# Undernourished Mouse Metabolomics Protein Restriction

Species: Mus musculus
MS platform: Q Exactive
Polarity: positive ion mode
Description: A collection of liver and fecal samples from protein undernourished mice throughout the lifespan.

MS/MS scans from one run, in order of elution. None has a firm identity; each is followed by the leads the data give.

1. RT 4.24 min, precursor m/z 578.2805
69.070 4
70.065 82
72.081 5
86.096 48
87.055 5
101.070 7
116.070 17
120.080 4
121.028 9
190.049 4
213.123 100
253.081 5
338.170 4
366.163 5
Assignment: Ion formula probably C27H40N5O9+.
Peaks:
- 366.163 C17H24N3O6+
- 338.170 C16H24N3O5+
- 253.081 C11H13N2O5+
- 213.123 C10H17N2O3+
- 121.028 C7H5O2+
- 116.070 C5H10NO2+
- 101.070 C4H9N2O+
- 87.055 C3H7N2O+
- 86.096 C5H12N+
- 72.081 C4H10N+
- 70.065 C4H8N+

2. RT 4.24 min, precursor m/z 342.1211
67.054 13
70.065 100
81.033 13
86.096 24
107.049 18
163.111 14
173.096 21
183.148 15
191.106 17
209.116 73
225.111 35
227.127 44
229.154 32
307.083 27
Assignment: Ion formula probably C12H24NO8S+.
Peaks:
- 307.083 C12H19O7S+
- 173.096 C12H13O+
- 163.111 C11H15O+
- 107.049 C7H7O+
- 81.033 C5H5O+
- 67.054 C5H7+

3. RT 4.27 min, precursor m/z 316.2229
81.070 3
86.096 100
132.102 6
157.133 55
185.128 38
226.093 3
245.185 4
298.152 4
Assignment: Ion C15H30N3O4+, likely [M+H]+ of C15H29N3O4; structure open.
Peaks:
- 245.185 C12H25N2O3+
- 185.128 C9H17N2O2+
- 157.133 C8H17N2O+
- 132.102 C6H14NO2+
- 86.096 C5H12N+

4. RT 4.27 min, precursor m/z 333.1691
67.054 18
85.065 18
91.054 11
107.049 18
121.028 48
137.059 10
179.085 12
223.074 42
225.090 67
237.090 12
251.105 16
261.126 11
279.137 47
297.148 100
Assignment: Ion C19H25O5+, likely [M+H]+ of C19H24O5; structure open.
Peaks:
- 297.148 C19H21O3+
- 279.137 C19H19O2+
- 261.126 C19H17O+
- 251.105 C17H15O2+
- 237.090 C16H13O2+
- 179.085 C14H11+
- 137.059 C8H9O2+
- 121.028 C7H5O2+
- 107.049 C7H7O+
- 91.054 C7H7+
- 85.065 C5H9O+
- 67.054 C5H7+

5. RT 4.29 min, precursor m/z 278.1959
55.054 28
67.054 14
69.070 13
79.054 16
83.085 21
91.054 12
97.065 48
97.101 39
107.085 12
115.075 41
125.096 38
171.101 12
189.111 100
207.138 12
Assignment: Ion C13H28NO5+, likely [M+NH4]+ of C13H24O5; structure open.
Peaks:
- 207.138 C13H19O2+
- 189.111 C9H17O4+
- 125.096 C8H13O+
- 115.075 C6H11O2+
- 107.085 C8H11+
- 97.101 C7H13+
- 97.065 C6H9O+
- 91.054 C7H7+
- 83.085 C6H11+
- 79.054 C6H7+
- 69.070 C5H9+
- 67.054 C5H7+
- 55.054 C4H7+
Ranked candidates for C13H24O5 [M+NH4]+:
- 15% 9-(4-hydroxybutoxy)-9-oxononanoic acid, O=C(O)CCCCCCCC(=O)OCCCCO
- 85% not listed

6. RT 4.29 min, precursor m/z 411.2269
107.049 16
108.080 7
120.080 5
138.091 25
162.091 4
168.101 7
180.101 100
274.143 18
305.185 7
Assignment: Ion C24H31N2O4+, likely [M+H]+ of C24H30N2O4; structure open.
Peaks:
- 305.185 C17H25N2O3+
- 274.143 C16H20NO3+
- 180.101 C10H14NO2+
- 168.101 C9H14NO2+
- 162.091 C10H12NO+
- 138.091 C8H12NO+
- 120.080 C8H10N+
- 108.080 C7H10N+
- 107.049 C7H7O+

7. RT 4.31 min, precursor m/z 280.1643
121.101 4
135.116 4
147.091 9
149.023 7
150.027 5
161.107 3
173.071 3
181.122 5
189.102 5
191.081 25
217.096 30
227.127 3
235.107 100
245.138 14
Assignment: Ion formula probably C14H22N3O3+.
Peaks:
- 235.107 C12H15N2O3+
- 217.096 C12H13N2O2+
- 191.081 C10H11N2O2+
- 189.102 C11H13N2O+
- 181.122 C11H17O2+
- 149.023 C8H5O3+
- 147.091 C9H11N2+
- 135.116 C10H15+
- 121.101 C9H13+

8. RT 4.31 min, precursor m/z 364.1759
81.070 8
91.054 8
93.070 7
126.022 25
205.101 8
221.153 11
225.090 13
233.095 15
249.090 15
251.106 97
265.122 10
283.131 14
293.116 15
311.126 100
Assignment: Ion formula probably C19H26NO6+.
Peaks:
- 311.126 C19H19O4+
- 293.116 C19H17O3+
- 283.131 C18H19O3+
- 265.122 C18H17O2+
- 251.106 C17H15O2+
- 249.090 C17H13O2+
- 233.095 C17H13O+
- 221.153 C14H21O2+
- 205.101 C16H13+
- 93.070 C7H9+
- 91.054 C7H7+
- 81.070 C6H9+

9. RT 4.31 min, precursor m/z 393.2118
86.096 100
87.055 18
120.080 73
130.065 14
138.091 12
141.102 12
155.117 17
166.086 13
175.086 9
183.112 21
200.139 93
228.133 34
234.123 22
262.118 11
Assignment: [M+H]+ of C19H28N4O5; a weak lead is Asn-Ile-Phe, CCC(C)C(NC(=O)C(N)CC(N)=O)C(=O)NC(Cc1ccccc1)C(=O)O or something close to it. Likely class: Polypeptides.
Peaks:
- 262.118 C13H16N3O3+
- 234.123 C12H16N3O2+
- 228.133 C10H18N3O3+
- 200.139 C9H18N3O2+
- 183.112 C9H15N2O2+
- 175.086 C10H11N2O+
- 166.086 C9H12NO2+
- 155.117 C8H15N2O+
- 141.102 C7H13N2O+
- 138.091 C8H12NO+
- 130.065 C9H8N+
- 120.080 C8H10N+
- 87.055 C3H7N2O+
- 86.096 C5H12N+
Ranked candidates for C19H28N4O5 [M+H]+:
- 9% Asn-Ile-Phe, CCC(C)C(NC(=O)C(N)CC(N)=O)C(=O)NC(Cc1ccccc1)C(=O)O
- 8% Asn-Leu-Phe, CC(C)CC(NC(=O)C(N)CC(N)=O)C(=O)NC(Cc1ccccc1)C(=O)O
- 83% not listed

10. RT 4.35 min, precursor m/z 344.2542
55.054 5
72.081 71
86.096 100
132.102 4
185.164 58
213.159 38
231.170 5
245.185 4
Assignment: [M+H]+ of C17H33N3O4; a weak lead is Val-Leu-Ile, CCC(C)C(NC(=O)C(CC(C)C)NC(=O)C(N)C(C)C)C(=O)O or something close to it. Likely class: Polypeptides.
Peaks:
- 245.185 C12H25N2O3+
- 231.170 C11H23N2O3+
- 213.159 C11H21N2O2+
- 185.164 C10H21N2O+
- 132.102 C6H14NO2+
- 86.096 C5H12N+
- 72.081 C4H10N+
- 55.054 C4H7+
Ranked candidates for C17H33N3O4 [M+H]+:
- 6% Val-Ile-Ile, CCC(C)C(NC(=O)C(NC(=O)C(N)C(C)C)C(C)CC)C(=O)O
- 4% Val-Ile-Leu, CCC(C)C(NC(=O)C(N)C(C)C)C(=O)NC(CC(C)C)C(=O)O
- 3% Val-Leu-Ile, CCC(C)C(NC(=O)C(CC(C)C)NC(=O)C(N)C(C)C)C(=O)O
- 87% not listed

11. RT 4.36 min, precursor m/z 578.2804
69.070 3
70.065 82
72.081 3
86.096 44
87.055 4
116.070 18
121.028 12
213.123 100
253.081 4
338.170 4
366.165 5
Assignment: Ion formula probably C27H40N5O9+.
Peaks:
- 366.165 C17H24N3O6+
- 338.170 C16H24N3O5+
- 213.123 C10H17N2O3+
- 121.028 C7H5O2+
- 116.070 C5H10NO2+
- 87.055 C3H7N2O+
- 86.096 C5H12N+
- 70.065 C4H8N+

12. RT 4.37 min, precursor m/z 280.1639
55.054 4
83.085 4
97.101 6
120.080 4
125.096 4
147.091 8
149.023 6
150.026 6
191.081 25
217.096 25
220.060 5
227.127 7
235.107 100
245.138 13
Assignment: Ion formula probably C14H22N3O3+.
Peaks:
- 235.107 C12H15N2O3+
- 217.096 C12H13N2O2+
- 191.081 C10H11N2O2+
- 149.023 C8H5O3+
- 147.091 C9H11N2+
- 125.096 C8H13O+
- 120.080 C8H10N+
- 97.101 C7H13+
- 83.085 C6H11+

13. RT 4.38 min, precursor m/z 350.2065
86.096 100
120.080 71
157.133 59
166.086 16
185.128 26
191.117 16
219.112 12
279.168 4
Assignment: [M+H]+ of C18H27N3O4; a weak lead is Ala-Leu-Phe, CC(C)CC(NC(=O)C(C)N)C(=O)NC(Cc1ccccc1)C(=O)O or something close to it. Likely class: Polypeptides.
Peaks:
- 219.112 C12H15N2O2+
- 191.117 C11H15N2O+
- 185.128 C9H17N2O2+
- 166.086 C9H12NO2+
- 157.133 C8H17N2O+
- 120.080 C8H10N+
- 86.096 C5H12N+
Ranked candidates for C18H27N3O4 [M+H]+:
- 40% Ala-Leu-Phe, CC(C)CC(NC(=O)C(C)N)C(=O)NC(Cc1ccccc1)C(=O)O
- 4% Ala-Ile-Phe, CCC(C)C(NC(=O)C(C)N)C(=O)NC(Cc1ccccc1)C(=O)O
- 3% Ala-Phe-Leu, CC(C)CC(NC(=O)C(Cc1ccccc1)NC(=O)C(C)N)C(=O)O
- 53% not listed

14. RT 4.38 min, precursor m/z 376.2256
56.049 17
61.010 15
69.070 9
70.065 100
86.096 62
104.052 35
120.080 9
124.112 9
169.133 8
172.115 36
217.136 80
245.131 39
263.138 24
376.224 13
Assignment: Ion C17H34N3O4S+, likely [M+H]+ of C17H33N3O4S; structure open.
Peaks:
- 376.224 C17H34N3O4S+ precursor
- 245.131 C11H21N2O2S+
- 217.136 C10H21N2OS+
- 172.115 C9H18NS+
- 169.133 C9H17N2O+
- 124.112 C8H14N+
- 120.080 C8H10N+
- 104.052 C4H10NS+
- 86.096 C5H12N+
- 70.065 C4H8N+
- 69.070 C5H9+
- 61.010 C2H5S+
- 56.049 C3H6N+

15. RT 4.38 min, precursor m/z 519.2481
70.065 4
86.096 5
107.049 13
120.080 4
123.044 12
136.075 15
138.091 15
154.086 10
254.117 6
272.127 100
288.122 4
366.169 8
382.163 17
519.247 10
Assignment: Ion formula probably C30H35N2O6+.
Peaks:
- 519.247 C30H35N2O6+ precursor
- 382.163 C22H24NO5+
- 366.169 C22H24NO4+
- 288.122 C16H18NO4+
- 272.127 C16H18NO3+
- 254.117 C16H16NO2+
- 154.086 C8H12NO2+
- 138.091 C8H12NO+
- 136.075 C8H10NO+
- 123.044 C7H7O2+
- 107.049 C7H7O+
- 86.096 C5H12N+

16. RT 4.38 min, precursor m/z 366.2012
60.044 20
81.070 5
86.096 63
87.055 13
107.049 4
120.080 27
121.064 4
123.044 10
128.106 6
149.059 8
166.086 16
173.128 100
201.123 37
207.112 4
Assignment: [M+H]+ of C18H27N3O5; a weak lead is Ser-Leu-Phe, CC(C)CC(NC(=O)C(N)CO)C(=O)NC(Cc1ccccc1)C(=O)O or something close to it. Likely class: Polypeptides.
Peaks:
- 201.123 C9H17N2O3+
- 173.128 C8H17N2O2+
- 166.086 C9H12NO2+
- 149.059 C9H9O2+
- 128.106 C7H14NO+
- 123.044 C7H7O2+
- 120.080 C8H10N+
- 87.055 C3H7N2O+
- 86.096 C5H12N+
- 81.070 C6H9+
- 60.044 C2H6NO+
Ranked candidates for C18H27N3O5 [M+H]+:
- 26% Ser-Leu-Phe, CC(C)CC(NC(=O)C(N)CO)C(=O)NC(Cc1ccccc1)C(=O)O
- 7% Ser-Ile-Phe, CCC(C)C(NC(=O)C(N)CO)C(=O)NC(Cc1ccccc1)C(=O)O
- 67% not listed

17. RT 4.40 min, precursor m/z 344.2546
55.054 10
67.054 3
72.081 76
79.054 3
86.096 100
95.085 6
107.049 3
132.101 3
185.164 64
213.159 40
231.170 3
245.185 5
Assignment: [M+H]+ of C17H33N3O4; a weak lead is Val-Leu-Ile, CCC(C)C(NC(=O)C(CC(C)C)NC(=O)C(N)C(C)C)C(=O)O or something close to it.
Peaks:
- 245.185 C12H25N2O3+
- 213.159 C11H21N2O2+
- 185.164 C10H21N2O+
- 95.085 C7H11+
- 86.096 C5H12N+
- 72.081 C4H10N+
- 55.054 C4H7+
Ranked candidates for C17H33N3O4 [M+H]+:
- 6% Val-Ile-Ile, CCC(C)C(NC(=O)C(NC(=O)C(N)C(C)C)C(C)CC)C(=O)O
- 4% Val-Ile-Leu, CCC(C)C(NC(=O)C(N)C(C)C)C(=O)NC(CC(C)C)C(=O)O
- 3% Val-Leu-Ile, CCC(C)C(NC(=O)C(CC(C)C)NC(=O)C(N)C(C)C)C(=O)O
- 87% not listed

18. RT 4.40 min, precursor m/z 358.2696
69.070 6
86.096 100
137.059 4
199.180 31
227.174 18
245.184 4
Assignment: Ion C18H36N3O4+, likely [M+H]+ of C18H35N3O4; structure open.
Peaks:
- 227.174 C12H23N2O2+
- 199.180 C11H23N2O+
- 137.059 C8H9O2+
- 86.096 C5H12N+
- 69.070 C5H9+
Ranked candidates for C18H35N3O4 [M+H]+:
- 15% Leu-leu-leu, CC(C)CC(N)C(=O)NC(CC(C)C)C(=O)NC(CC(C)C)C(=O)O
- 4% Ile-Ile-Ile, CCC(C)C(N)C(=O)NC(C(=O)NC(C(=O)O)C(C)CC)C(C)CC
- 81% not listed

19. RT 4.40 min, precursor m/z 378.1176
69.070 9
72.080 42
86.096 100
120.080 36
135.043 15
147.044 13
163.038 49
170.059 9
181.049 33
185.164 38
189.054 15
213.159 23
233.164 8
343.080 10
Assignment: Ion formula probably C18H20NO8+. A better scan would help confirm this.
Peaks:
- 343.080 C18H15O7+
- 189.054 C11H9O3+
- 181.049 C9H9O4+
- 170.059 C11H8NO+
- 163.038 C9H7O3+
- 147.044 C9H7O2+
- 135.043 C8H7O2+
- 69.070 C5H9+

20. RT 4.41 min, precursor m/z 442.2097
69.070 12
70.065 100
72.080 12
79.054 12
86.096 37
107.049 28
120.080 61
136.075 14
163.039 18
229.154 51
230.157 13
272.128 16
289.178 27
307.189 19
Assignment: Small ions: 120.080 C8H10N+, 86.096 C5H12N+, 79.054 C6H7+, 72.080 C4H10N+, 70.065 C4H8N+, 69.070 C5H9+. Commonly read as 120.080 (phenylalanine immonium), 86.096 (leucine or isoleucine immonium), 70.065 (proline immonium), though other structures fit. No confident formula. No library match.

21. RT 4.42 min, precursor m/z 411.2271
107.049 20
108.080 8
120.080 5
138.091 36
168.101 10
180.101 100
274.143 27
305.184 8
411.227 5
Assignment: Ion C24H31N2O4+, likely [M+H]+ of C24H30N2O4; structure open.
Peaks:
- 411.227 C24H31N2O4+ precursor
- 305.184 C17H25N2O3+
- 274.143 C16H20NO3+
- 180.101 C10H14NO2+
- 168.101 C9H14NO2+
- 138.091 C8H12NO+
- 120.080 C8H10N+
- 108.080 C7H10N+
- 107.049 C7H7O+

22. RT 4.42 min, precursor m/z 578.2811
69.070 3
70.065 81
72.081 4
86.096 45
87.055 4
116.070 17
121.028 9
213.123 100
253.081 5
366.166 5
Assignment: Ion formula probably C27H40N5O9+.
Peaks:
- 366.166 C17H24N3O6+
- 253.081 C11H13N2O5+
- 213.123 C10H17N2O3+
- 121.028 C7H5O2+
- 116.070 C5H10NO2+
- 86.096 C5H12N+
- 70.065 C4H8N+

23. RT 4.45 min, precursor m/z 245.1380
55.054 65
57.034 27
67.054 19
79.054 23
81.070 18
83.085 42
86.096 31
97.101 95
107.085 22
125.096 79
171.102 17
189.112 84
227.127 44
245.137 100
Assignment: Mass differences fit H2O to 227.127, C6H10O5 to 83.085. Small ions: 171.102 C9H15O3+, 107.085 C8H11+, 97.101 C7H13+, 86.096 C5H12N+, 83.085 C6H11+, 81.070 C6H9+, 79.054 C6H7+, 67.054 C5H7+, 57.034 C3H5O+, 55.054 C4H7+. Commonly read as 86.096 (leucine or isoleucine immonium), though other structures fit. No confident formula. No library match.

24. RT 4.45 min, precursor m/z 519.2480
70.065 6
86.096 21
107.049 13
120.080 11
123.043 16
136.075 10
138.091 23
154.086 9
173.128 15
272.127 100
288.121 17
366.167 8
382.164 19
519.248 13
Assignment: Ion formula probably C30H35N2O6+.
Peaks:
- 519.248 C30H35N2O6+ precursor
- 382.164 C22H24NO5+
- 366.167 C22H24NO4+
- 288.121 C16H18NO4+
- 272.127 C16H18NO3+
- 173.128 C8H17N2O2+
- 154.086 C8H12NO2+
- 138.091 C8H12NO+
- 136.075 C8H10NO+
- 123.043 C7H7O2+
- 120.080 C8H10N+
- 107.049 C7H7O+
- 86.096 C5H12N+
- 70.065 C4H8N+

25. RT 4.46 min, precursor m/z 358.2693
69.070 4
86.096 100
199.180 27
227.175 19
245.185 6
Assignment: Ion C18H36N3O4+, likely [M+H]+ of C18H35N3O4; structure open.
Peaks:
- 245.185 C12H25N2O3+
- 227.175 C12H23N2O2+
- 199.180 C11H23N2O+
- 86.096 C5H12N+
- 69.070 C5H9+
Ranked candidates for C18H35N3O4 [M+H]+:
- 15% Leu-leu-leu, CC(C)CC(N)C(=O)NC(CC(C)C)C(=O)NC(CC(C)C)C(=O)O
- 4% Ile-Ile-Ile, CCC(C)C(N)C(=O)NC(C(=O)NC(C(=O)O)C(C)CC)C(C)CC
- 81% not listed

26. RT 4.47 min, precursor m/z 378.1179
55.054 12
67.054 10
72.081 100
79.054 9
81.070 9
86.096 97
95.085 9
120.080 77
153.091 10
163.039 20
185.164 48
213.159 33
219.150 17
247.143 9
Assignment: Ion formula probably C18H20NO8+. A better scan would help confirm this.
Peaks:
- 163.039 C9H7O3+
- 153.091 C9H13O2+
- 95.085 C7H11+
- 81.070 C6H9+
- 79.054 C6H7+
- 67.054 C5H7+
- 55.054 C4H7+

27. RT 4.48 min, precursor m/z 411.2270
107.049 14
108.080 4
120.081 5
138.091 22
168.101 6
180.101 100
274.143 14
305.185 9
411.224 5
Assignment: Ion C24H31N2O4+, likely [M+H]+ of C24H30N2O4; structure open.
Peaks:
- 411.224 C24H31N2O4+ precursor
- 305.185 C17H25N2O3+
- 274.143 C16H20NO3+
- 180.101 C10H14NO2+
- 168.101 C9H14NO2+
- 138.091 C8H12NO+
- 120.081 C8H10N+
- 107.049 C7H7O+

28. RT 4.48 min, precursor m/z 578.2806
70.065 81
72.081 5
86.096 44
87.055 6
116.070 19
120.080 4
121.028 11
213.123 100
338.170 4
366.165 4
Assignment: Ion formula probably C27H40N5O9+.
Peaks:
- 213.123 C10H17N2O3+
- 121.028 C7H5O2+
- 120.080 C8H10N+
- 116.070 C5H10NO2+
- 87.055 C3H7N2O+
- 86.096 C5H12N+
- 72.081 C4H10N+
- 70.065 C4H8N+

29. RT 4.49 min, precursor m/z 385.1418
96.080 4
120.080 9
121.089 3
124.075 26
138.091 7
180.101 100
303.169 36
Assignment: Small ions: 120.080 C8H10N+. Formula candidates: C17H25N2O6S+ (100% of fragment height). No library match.
